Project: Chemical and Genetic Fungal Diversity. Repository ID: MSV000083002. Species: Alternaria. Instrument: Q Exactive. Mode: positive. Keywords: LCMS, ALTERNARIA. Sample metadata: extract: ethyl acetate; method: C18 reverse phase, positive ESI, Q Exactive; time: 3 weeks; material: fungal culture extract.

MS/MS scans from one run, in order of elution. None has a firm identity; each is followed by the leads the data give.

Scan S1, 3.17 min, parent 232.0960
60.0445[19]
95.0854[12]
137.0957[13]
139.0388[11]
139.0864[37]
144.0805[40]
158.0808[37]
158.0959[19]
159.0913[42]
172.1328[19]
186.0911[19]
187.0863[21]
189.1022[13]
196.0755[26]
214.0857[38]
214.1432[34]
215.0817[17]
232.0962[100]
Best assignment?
Likely formula C13H13NO3 ([M+H]+, ion C13H14NO3+).

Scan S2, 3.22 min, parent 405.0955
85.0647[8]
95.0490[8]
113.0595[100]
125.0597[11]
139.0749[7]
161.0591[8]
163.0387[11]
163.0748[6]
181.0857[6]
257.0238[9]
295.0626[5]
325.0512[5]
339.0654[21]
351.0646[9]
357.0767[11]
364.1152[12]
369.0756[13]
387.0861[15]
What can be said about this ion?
Best ion formula, uncertain: C23H17O7+.

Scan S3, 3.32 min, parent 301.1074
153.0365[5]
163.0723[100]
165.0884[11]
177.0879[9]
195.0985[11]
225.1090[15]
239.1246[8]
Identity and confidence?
Not annotated.
